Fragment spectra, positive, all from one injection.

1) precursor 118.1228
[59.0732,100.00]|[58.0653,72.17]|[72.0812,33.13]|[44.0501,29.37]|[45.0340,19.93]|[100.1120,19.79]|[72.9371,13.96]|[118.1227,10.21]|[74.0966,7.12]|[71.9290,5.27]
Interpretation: [M+H]+ of C6H15NO, probably N,N-Diethylethanolamine, CCN(CC)CCO. Likely class: Organonitrogen compounds.
Structure candidates for C6H15NO [M+H]+, most likely first: N,N-Diethylethanolamine, CCN(CC)CCO, p=0.80 | something else, p=0.20
Assigned peaks: 118.1227: C6H16NO+ precursor | 100.1120: C6H14N+ | 74.0966: C4H12N+ | 72.0812: C4H10N+ | 58.0653: C3H8N+ | 45.0340: C2H5O+ | 44.0501: C2H6N+

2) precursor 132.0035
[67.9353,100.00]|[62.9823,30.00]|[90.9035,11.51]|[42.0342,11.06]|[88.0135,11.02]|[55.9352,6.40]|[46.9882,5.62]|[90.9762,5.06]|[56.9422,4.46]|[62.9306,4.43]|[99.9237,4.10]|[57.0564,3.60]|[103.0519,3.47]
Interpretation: Likely inorganic or metal-containing ion.

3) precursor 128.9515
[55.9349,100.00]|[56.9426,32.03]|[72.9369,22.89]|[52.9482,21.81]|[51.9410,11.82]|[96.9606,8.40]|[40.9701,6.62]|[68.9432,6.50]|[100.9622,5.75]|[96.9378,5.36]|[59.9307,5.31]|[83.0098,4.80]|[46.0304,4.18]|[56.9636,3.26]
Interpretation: Likely inorganic or metal-containing ion.

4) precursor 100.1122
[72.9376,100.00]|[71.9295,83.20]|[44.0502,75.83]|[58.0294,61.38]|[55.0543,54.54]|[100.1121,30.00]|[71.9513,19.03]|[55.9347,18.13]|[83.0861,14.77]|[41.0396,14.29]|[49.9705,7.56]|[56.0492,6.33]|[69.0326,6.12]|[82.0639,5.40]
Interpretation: Ion C6H14N+, likely [M+H]+ of C6H13N; structure open. Some main peaks are unassigned, so the spectrum may be mixed.

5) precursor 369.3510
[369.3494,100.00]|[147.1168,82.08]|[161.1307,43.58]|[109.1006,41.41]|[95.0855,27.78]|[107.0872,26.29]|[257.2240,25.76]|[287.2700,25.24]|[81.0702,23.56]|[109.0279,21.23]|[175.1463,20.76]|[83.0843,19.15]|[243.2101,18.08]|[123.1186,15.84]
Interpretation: Ion formula C27H45+; adduct and structure open.

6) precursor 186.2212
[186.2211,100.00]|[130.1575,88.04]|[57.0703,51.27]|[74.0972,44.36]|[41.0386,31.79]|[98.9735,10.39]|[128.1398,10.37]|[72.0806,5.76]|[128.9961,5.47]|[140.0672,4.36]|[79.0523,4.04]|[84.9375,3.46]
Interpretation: Tentative composition C12H28N+. The call may need more than this one scan.
Assigned peaks: 186.2211: C12H28N+ precursor | 74.0972: C4H12N+ | 72.0806: C4H10N+ | 57.0703: C4H9+ | 41.0386: C3H5+

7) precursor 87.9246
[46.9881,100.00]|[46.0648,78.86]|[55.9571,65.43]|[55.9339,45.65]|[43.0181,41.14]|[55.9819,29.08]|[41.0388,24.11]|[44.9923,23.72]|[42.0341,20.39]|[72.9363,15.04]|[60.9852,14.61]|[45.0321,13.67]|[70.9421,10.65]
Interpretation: Not annotated.

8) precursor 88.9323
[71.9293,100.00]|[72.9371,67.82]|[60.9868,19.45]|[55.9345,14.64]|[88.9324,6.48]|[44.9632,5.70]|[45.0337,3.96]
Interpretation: Likely inorganic or metal-containing ion.

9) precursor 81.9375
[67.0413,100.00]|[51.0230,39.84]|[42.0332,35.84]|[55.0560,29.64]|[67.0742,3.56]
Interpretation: Not annotated.

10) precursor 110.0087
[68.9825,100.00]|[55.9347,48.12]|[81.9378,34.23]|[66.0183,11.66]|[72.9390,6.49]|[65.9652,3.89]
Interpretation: Likely inorganic or metal-containing ion.

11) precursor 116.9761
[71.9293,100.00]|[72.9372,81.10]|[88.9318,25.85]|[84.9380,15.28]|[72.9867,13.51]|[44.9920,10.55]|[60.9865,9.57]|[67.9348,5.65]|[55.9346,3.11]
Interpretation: Likely inorganic or metal-containing ion.

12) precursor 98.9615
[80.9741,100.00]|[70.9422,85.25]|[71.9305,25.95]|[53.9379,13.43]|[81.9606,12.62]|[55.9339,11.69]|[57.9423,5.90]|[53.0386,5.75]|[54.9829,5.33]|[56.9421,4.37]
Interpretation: Likely inorganic or metal-containing ion.

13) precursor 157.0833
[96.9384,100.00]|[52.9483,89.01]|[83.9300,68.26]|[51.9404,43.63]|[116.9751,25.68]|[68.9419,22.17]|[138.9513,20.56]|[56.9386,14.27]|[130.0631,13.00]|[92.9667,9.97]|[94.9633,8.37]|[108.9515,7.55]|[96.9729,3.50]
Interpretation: Likely inorganic or metal-containing ion.

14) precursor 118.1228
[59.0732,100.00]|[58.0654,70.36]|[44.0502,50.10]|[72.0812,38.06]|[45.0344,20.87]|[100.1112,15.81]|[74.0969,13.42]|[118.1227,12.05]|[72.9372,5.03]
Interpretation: [M+H]+ of C6H15NO, probably N,N-Diethylethanolamine, CCN(CC)CCO. Likely class: Organonitrogen compounds.
Structure candidates for C6H15NO [M+H]+, most likely first: N,N-Diethylethanolamine, CCN(CC)CCO, p=0.80 | something else, p=0.20
Assigned peaks: 118.1227: C6H16NO+ precursor | 100.1112: C6H14N+ | 74.0969: C4H12N+ | 72.0812: C4H10N+ | 58.0654: C3H8N+ | 45.0344: C2H5O+ | 44.0502: C2H6N+

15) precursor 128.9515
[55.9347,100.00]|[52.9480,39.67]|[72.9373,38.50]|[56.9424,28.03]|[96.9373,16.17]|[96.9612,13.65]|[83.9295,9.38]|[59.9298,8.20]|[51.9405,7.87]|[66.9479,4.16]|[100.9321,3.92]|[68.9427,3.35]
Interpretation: Likely inorganic or metal-containing ion.

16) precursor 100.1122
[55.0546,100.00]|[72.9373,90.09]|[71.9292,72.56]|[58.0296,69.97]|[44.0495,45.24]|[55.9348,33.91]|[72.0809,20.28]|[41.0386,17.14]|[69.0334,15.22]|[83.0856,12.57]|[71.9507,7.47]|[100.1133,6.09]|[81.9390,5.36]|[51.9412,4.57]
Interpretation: Ion C6H14N+, likely [M+H]+ of C6H13N; structure open. Some main peaks are unassigned, so the spectrum may be mixed.

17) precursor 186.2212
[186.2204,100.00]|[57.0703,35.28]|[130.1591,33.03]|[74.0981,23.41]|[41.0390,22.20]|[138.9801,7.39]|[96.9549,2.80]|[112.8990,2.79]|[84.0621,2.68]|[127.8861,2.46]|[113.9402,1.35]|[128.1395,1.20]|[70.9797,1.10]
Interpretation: Tentative composition C12H28N+. The call may need more than this one scan.
Assigned peaks: 186.2204: C12H28N+ precursor | 130.1591: C8H20N+ | 57.0703: C4H9+ | 41.0390: C3H5+

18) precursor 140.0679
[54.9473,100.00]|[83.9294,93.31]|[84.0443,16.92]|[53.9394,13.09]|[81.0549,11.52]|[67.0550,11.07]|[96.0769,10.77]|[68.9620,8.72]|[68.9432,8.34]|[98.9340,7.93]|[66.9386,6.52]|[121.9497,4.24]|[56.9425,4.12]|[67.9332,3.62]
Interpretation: Neutral losses: CO2 to 96.0769. Small ions: 84.0443 C4H6NO+, 67.0550 C5H7+.

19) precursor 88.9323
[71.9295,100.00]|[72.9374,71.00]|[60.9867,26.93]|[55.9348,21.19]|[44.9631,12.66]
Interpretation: Likely inorganic or metal-containing ion.

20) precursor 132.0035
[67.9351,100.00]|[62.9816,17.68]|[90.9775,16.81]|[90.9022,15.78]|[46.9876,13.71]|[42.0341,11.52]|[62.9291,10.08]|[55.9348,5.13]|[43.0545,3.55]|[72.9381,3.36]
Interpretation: Likely inorganic or metal-containing ion.

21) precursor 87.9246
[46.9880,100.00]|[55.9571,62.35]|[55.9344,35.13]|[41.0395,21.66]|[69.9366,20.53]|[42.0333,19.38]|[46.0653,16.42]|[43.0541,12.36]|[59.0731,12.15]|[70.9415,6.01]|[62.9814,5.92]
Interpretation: Likely inorganic or metal-containing ion.

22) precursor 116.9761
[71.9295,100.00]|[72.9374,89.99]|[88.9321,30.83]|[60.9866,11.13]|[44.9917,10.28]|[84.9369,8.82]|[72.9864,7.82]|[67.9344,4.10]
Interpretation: Likely inorganic or metal-containing ion.

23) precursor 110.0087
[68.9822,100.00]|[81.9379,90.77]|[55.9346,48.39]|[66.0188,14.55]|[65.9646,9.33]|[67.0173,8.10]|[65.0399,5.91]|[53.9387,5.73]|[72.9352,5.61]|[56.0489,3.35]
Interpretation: Likely inorganic or metal-containing ion.

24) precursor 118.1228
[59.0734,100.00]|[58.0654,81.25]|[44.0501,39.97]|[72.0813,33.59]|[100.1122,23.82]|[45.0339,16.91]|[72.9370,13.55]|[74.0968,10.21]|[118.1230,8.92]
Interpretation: [M+H]+ of C6H15NO, probably N,N-Diethylethanolamine, CCN(CC)CCO. Likely class: Organonitrogen compounds.
Structure candidates for C6H15NO [M+H]+, most likely first: N,N-Diethylethanolamine, CCN(CC)CCO, p=0.80 | something else, p=0.20
Assigned peaks: 118.1230: C6H16NO+ precursor | 100.1122: C6H14N+ | 74.0968: C4H12N+ | 72.0813: C4H10N+ | 58.0654: C3H8N+ | 45.0339: C2H5O+ | 44.0501: C2H6N+

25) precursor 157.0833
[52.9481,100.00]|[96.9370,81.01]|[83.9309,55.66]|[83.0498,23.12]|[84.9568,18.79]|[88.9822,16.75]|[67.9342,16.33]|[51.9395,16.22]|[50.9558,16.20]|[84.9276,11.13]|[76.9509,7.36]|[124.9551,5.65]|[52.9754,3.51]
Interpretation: Likely inorganic or metal-containing ion.

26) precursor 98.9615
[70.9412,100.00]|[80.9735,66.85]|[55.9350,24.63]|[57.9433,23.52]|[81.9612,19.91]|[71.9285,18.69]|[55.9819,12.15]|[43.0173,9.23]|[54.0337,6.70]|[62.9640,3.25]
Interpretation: Likely inorganic or metal-containing ion.

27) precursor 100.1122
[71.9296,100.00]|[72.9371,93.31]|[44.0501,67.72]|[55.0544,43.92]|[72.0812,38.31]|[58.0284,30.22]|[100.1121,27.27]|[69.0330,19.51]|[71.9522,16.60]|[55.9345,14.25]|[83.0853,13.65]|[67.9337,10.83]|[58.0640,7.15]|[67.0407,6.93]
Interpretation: Ion C6H14N+, likely [M+H]+ of C6H13N; structure open. Some main peaks are unassigned, so the spectrum may be mixed.

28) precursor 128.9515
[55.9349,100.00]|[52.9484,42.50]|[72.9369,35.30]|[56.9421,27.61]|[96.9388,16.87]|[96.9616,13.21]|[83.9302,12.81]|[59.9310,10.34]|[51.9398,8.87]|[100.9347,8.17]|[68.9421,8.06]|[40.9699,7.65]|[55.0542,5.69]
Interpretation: Likely inorganic or metal-containing ion.

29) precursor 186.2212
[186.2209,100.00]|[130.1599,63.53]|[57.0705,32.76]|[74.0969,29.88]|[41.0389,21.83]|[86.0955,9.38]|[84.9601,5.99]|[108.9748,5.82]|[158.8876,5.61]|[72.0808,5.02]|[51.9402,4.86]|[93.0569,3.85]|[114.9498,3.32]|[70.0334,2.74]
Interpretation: Tentative composition C12H28N+. The call may need more than this one scan.
Assigned peaks: 186.2209: C12H28N+ precursor | 86.0955: C5H12N+ | 74.0969: C4H12N+ | 72.0808: C4H10N+ | 57.0705: C4H9+ | 41.0389: C3H5+

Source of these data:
Species: Homo sapiens
Mass spectrometer: 6545 Q-TOF LC/MS
Project: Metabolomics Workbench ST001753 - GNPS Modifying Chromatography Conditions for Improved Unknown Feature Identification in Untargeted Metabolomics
